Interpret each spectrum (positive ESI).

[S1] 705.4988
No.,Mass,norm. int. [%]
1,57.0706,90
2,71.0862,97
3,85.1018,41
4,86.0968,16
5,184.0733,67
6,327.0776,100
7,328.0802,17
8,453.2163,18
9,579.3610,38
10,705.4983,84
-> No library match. No formula scored well. Low-mass fragments fit 86.0968 C5H12N+. RT 264 s.

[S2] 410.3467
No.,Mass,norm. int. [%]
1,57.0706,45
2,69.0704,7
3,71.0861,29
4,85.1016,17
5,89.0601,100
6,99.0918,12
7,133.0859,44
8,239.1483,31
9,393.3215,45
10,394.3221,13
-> [M+NH4]+ of C21H44O6; a weak lead is 2-[2-[2-[2-(2-undecoxyethoxy)ethoxy]ethoxy]ethoxy]ethanol, CCCCCCCCCCCOCCOCCOCCOCCOCCO or something close to it. RT 180 s.
Assigned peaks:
57.0706 C4H9+
69.0704 C5H9+
71.0861 C5H11+
85.1016 C6H13+
239.1483 C10H23O6+
393.3215 C21H45O6+ (NH3 lost)
Structure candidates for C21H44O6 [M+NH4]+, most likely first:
2-[2-[2-[2-(2-undecoxyethoxy)ethoxy]ethoxy]ethoxy]ethanol, CCCCCCCCCCCOCCOCCOCCOCCOCCO, p=55%
CC(C)CCCCCCCCOCCOCCOCCOCCOCCO, p=6%
CCCCCCCC(C)CCOCCOCCOCCOCCOCCO, p=5%
CCC(C)CCCCCCCOCCOCCOCCOCCOCCO, p=5%
other, p=29%

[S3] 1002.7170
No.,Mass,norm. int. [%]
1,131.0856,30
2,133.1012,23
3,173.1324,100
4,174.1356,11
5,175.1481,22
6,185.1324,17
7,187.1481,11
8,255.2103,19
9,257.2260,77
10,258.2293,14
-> Best ion formula, uncertain: C65H96NO7+. RT 248 s.
Assigned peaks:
131.0856 C10H11+
133.1012 C10H13+
173.1324 C13H17+
175.1481 C13H19+
185.1324 C14H17+
187.1481 C14H19+
255.2103 C19H27+
257.2260 C19H29+

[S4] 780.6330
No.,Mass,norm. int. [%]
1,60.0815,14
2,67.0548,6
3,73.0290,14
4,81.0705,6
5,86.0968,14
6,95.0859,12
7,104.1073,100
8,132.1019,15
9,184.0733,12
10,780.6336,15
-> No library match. No formula scored well. Low-mass fragments fit 132.1019 C6H14NO2+, 104.1073 C5H14NO+, 95.0859 C7H11+, 86.0968 C5H12N+. Commonly read as 104.1073 (choline), though other structures fit. RT 213 s.

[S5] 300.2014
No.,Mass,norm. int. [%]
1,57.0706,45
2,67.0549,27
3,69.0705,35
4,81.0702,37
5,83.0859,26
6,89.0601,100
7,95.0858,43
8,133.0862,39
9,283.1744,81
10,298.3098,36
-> Best ion formula, uncertain: C12H30NO7+. RT 211 s.
Assigned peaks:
57.0706 C4H9+
67.0549 C5H7+
69.0705 C5H9+
81.0702 C6H9+
83.0859 C6H11+
89.0601 C4H9O2+
95.0858 C7H11+
133.0862 C6H13O3+
283.1744 C12H27O7+ (NH3 lost)
Structure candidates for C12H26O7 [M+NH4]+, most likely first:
Hexaethylene glycol, OCCOCCOCCOCCOCCOCCO, p=25%
other, p=75%

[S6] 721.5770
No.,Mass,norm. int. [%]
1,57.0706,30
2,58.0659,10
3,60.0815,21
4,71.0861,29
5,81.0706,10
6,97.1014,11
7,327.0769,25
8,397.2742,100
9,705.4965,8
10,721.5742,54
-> Best ion formula, uncertain: C47H77O5+. RT 282 s.
Assigned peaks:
57.0706 C4H9+
71.0861 C5H11+
81.0706 C6H9+
97.1014 C7H13+
397.2742 C26H37O3+
721.5742 C47H77O5+ (precursor)

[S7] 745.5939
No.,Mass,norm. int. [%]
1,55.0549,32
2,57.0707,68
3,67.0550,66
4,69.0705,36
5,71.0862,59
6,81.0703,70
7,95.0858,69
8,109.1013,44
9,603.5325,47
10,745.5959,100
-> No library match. No formula scored well. Low-mass fragments fit 109.1013 C8H13+, 95.0858 C7H11+, 81.0703 C6H9+. RT 240 s.

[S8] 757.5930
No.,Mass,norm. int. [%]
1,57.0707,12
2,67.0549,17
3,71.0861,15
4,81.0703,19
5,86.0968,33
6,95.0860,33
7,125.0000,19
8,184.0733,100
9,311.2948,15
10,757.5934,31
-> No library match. No formula scored well. Low-mass fragments fit 95.0860 C7H11+, 86.0968 C5H12N+, 81.0703 C6H9+. RT 241 s.

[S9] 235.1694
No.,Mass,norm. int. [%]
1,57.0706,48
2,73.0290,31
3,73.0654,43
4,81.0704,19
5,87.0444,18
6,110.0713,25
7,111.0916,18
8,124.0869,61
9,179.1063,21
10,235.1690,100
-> Likely formula C15H22O2 ([M+H]+, ion C15H23O2+). RT 222 s.
Assigned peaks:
57.0706 C4H9+
73.0290 C3H5O2+
73.0654 C4H9O+
81.0704 C6H9+
87.0444 C4H7O2+
179.1063 C11H15O2+ (C4H8 lost)
235.1690 C15H23O2+ (precursor)

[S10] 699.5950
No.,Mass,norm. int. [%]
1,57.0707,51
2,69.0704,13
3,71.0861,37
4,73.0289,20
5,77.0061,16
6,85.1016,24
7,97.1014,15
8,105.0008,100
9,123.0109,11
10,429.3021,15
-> Likely formula C42H82O5S ([M+H]+, ion C42H83O5S+). Likely class: Carboxylic acids and derivatives. RT 288 s.
Assigned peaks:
57.0707 C4H9+
69.0704 C5H9+
71.0861 C5H11+
73.0289 C3H5O2+
77.0061 C2H5OS+
85.1016 C6H13+
97.1014 C7H13+
105.0008 C3H5O2S+
123.0109 C3H7O3S+
Structure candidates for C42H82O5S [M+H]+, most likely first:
octadecyl 3-(3-octadecoxy-3-oxopropyl)sulfinylpropanoate, CCCCCCCCCCCCCCCCCCOC(=O)CCS(=O)CCC(=O)OCCCCCCCCCCCCCCCCCC, p=30%
CC(C)CCCCCCCCCCCCCCCOC(=O)CC[S+]([O-])CCC(=O)OCCCCCCCCCCCCCCCC(C)C (in silico), p=3%
other, p=67%

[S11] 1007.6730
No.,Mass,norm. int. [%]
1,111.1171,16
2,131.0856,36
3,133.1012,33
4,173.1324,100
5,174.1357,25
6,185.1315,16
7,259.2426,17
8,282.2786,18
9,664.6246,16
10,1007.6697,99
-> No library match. No formula scored well. Low-mass fragments fit 173.1324 C13H17+, 133.1012 C10H13+, 131.0856 C10H11+, 111.1171 C8H15+. RT 234 s.

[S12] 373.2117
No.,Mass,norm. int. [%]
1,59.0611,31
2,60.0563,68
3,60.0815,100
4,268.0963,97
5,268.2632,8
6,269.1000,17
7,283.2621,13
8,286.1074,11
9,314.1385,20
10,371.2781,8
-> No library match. No formula scored well. Neutral losses: C3H9N to 314.1385. RT 183 s.

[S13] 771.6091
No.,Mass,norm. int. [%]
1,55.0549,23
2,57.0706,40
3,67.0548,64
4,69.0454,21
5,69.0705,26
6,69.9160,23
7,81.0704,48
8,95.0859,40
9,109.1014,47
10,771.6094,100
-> Best ion formula, uncertain: C46H84NaO7+. RT 250 s.
Assigned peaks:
55.0549 C4H7+
57.0706 C4H9+
67.0548 C5H7+
69.0705 C5H9+
81.0704 C6H9+
95.0859 C7H11+
109.1014 C8H13+
771.6094 C46H84NaO7+ (precursor)

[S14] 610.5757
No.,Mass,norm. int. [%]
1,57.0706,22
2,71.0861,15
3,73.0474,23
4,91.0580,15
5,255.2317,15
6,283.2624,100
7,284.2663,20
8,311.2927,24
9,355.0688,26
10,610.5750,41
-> Likely formula C38H72O4 ([M+NH4]+, ion C38H76NO4+). RT 201 s.
Assigned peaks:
57.0706 C4H9+
71.0861 C5H11+
255.2317 C16H31O2+
283.2624 C18H35O2+
610.5750 C38H76NO4+ (precursor)

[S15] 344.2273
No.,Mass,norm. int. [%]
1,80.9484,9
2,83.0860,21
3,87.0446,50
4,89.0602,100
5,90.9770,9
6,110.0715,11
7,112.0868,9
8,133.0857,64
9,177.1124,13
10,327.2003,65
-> Likely heptaethylene glycol, OCCOCCOCCOCCOCCOCCOCCO (C14H30O8, [M+NH4]+). Likely class: Organooxygen compounds. RT 295 s.
Assigned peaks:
83.0860 C6H11+
87.0446 C4H7O2+
89.0602 C4H9O2+ from *CCOCCO
133.0857 C6H13O3+ from *CCOCCOCCO
177.1124 C8H17O4+ from *CCOCCOCCOCCO
Structure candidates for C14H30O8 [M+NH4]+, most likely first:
heptaethylene glycol, OCCOCCOCCOCCOCCOCCOCCO, p=72%
other, p=28%

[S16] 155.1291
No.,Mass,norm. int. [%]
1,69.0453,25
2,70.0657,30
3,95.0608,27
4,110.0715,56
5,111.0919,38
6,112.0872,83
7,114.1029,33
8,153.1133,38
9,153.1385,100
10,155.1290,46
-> The ion is C7H15N4+. RT 271 s.
Assigned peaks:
69.0453 C3H5N2+ (C4H10N2 lost)
70.0657 C4H8N+ (C3H7N3 lost)
95.0608 C5H7N2+ (C2H8N2 lost)
110.0715 C5H8N3+ (C2H7N lost)
111.0919 C6H11N2+ (CH4N2 lost)
112.0872 C5H10N3+ (C2H5N lost)
114.1029 C5H12N3+ (C2H3N lost)
155.1290 C7H15N4+ (precursor)

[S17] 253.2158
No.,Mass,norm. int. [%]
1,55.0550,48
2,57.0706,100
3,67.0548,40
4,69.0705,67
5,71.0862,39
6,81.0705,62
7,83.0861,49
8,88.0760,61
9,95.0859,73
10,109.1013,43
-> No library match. No formula scored well. Low-mass fragments fit 109.1013 C8H13+, 95.0859 C7H11+, 83.0861 C6H11+. RT 194 s.

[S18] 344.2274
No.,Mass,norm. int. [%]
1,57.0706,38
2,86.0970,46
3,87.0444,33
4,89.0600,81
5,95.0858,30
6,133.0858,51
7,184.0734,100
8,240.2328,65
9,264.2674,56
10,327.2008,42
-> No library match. No formula scored well. Neutral losses: NH3 to 327.2008. Low-mass fragments fit 133.0858 C6H13O3+, 95.0858 C7H11+, 89.0600 C4H9O2+, 87.0444 C4H7O2+, 86.0970 C5H12N+. Commonly read as 133.0858 (polyethylene glycol unit), 89.0600 (polyethylene glycol unit), though other structures fit. RT 211 s.

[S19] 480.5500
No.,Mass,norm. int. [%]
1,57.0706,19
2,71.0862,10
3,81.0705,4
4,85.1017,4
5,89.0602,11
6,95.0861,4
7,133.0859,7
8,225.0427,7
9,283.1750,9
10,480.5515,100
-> Best ion formula, uncertain: C33H70N+. RT 195 s.

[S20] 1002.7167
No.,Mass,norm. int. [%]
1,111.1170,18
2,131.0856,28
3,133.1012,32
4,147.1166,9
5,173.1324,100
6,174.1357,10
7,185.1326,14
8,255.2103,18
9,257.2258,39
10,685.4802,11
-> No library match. No formula scored well. Low-mass fragments fit 173.1324 C13H17+, 147.1166 C11H15+, 133.1012 C10H13+, 131.0856 C10H11+, 111.1170 C8H15+. RT 225 s.

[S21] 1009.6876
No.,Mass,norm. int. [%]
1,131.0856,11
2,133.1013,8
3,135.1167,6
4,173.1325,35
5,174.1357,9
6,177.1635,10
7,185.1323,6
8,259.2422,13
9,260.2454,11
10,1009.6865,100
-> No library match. No formula scored well. Low-mass fragments fit 173.1325 C13H17+, 135.1167 C10H15+, 133.1013 C10H13+, 131.0856 C10H11+. RT 303 s.

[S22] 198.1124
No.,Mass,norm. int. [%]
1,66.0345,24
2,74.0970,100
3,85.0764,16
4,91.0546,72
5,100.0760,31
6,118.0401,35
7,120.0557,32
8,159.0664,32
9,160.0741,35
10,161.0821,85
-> Best ion formula, uncertain: C10H16NO3+. RT 283 s.

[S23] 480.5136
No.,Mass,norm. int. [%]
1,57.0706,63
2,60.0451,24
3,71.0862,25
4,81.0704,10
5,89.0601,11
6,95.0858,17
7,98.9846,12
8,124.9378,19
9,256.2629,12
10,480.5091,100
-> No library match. No formula scored well. Low-mass fragments fit 95.0858 C7H11+, 89.0601 C4H9O2+, 81.0704 C6H9+. Commonly read as 89.0601 (polyethylene glycol unit), though other structures fit. RT 218 s.

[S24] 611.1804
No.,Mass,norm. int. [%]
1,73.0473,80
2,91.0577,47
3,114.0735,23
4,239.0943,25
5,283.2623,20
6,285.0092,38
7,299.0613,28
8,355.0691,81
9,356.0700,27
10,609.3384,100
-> Likely siloxane background ion. RT 253 s.

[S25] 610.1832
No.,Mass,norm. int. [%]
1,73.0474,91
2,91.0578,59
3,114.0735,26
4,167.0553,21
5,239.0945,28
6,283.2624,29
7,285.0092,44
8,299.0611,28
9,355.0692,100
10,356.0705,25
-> Likely siloxane background ion. RT 235 s.

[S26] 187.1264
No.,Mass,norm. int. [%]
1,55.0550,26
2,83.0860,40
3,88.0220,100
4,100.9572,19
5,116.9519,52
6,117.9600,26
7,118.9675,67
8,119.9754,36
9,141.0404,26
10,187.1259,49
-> [M+H]+ of C9H18N2S; best candidate, uncertain: 3-cyclohexyl-1,1-dimethylthiourea, CN(C)C(=S)NC1CCCCC1. Much of the strong signal is not assigned to this ion. RT 207 s.

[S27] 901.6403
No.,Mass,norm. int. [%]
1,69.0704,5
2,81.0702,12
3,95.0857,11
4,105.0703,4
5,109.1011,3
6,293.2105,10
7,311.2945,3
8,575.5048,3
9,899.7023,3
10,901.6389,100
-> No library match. No formula scored well. Low-mass fragments fit 109.1011 C8H13+, 105.0703 C8H9+, 95.0857 C7H11+, 81.0702 C6H9+. RT 288 s.

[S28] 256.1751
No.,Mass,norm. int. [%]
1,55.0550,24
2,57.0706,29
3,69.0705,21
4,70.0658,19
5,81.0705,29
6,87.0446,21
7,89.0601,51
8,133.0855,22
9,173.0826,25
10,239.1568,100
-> The ion is C10H26NO6+. Another ion of the same compound would help confirm this. RT 262 s.
Assigned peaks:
55.0550 C4H7+
57.0706 C4H9+
69.0705 C5H9+
81.0705 C6H9+
87.0446 C4H7O2+
89.0601 C4H9O2+
133.0855 C6H13O3+

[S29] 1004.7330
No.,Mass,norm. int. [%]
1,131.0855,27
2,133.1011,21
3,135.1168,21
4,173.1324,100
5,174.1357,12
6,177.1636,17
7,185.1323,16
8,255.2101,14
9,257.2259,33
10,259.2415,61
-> Best ion formula, uncertain: C65H98NO7+. RT 282 s.
Assigned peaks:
131.0855 C10H11+
133.1011 C10H13+
135.1168 C10H15+
173.1324 C13H17+
177.1636 C13H21+
185.1323 C14H17+
255.2101 C19H27+
257.2259 C19H29+
259.2415 C19H31+

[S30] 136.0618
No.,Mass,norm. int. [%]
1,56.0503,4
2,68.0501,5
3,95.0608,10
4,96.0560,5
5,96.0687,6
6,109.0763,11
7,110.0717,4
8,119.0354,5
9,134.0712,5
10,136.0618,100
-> Best ion formula, uncertain: C5H6N5+. RT 244 s.

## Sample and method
Organism: Mus musculus
Acquired on: Q Exactive
Method: C8 column, positive mode, Q Exactive
Run type: standard
Title: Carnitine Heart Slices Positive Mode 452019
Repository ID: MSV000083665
